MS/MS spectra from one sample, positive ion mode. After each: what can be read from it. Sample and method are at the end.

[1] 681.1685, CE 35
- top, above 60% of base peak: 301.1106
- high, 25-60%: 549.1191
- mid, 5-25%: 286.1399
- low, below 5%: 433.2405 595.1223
Ion formula probably C30H33O18+. This scan alone may not settle the call. Eluted at 48.9 min.

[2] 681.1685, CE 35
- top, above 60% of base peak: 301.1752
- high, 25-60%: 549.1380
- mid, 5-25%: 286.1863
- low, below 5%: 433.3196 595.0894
Ion formula probably C30H33O18+. This scan alone may not settle the call. Some main peaks are unassigned, so the spectrum may be mixed. Eluted at 49.0 min.

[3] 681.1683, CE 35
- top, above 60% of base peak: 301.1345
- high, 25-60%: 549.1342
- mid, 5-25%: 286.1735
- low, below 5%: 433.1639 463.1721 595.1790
Ion formula probably C30H33O18+. This scan alone may not settle the call. Some main peaks are unassigned, so the spectrum may be mixed. Eluted at 49.0 min.

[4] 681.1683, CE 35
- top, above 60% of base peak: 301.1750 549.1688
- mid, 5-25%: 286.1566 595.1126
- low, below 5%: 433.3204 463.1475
Ion formula probably C30H33O18+. This scan alone may not settle the call. Some main peaks are unassigned, so the spectrum may be mixed. Eluted at 49.0 min.

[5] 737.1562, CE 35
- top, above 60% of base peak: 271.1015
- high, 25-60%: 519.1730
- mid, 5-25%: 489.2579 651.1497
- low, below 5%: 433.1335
Candidate ion formulas, none certain: C24H39N2O20P2+ 0.11. Eluted at 49.3 min.

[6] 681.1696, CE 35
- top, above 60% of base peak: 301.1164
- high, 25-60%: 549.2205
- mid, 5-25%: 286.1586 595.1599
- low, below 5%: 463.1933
Ion formula probably C30H33O18+. This scan alone may not settle the call. Some main peaks are unassigned, so the spectrum may be mixed. Eluted at 49.4 min.

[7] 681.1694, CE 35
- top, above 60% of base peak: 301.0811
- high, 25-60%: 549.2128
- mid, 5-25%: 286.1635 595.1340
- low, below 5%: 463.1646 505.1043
Ion formula probably C30H33O18+. This scan alone may not settle the call. Some main peaks are unassigned, so the spectrum may be mixed. Eluted at 49.4 min.

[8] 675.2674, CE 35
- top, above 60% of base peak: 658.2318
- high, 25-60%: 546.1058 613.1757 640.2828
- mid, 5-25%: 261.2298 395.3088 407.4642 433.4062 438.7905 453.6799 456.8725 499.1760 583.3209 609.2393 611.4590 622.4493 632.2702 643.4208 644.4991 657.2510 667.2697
Unknown. Eluted at 49.6 min.

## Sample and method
Listed for the study as a whole: Petroselinum crispum, blank sample
Mass spectrometer: LTQ-FT (Thermo Fisher Scientific)
Run details: cultivar: Paramount; treatment: cultivation shelf grown, 15N labeled; organism: Petroselinum crispum; tissue: root
Dataset: LC-MS analysis of parsley
Accession: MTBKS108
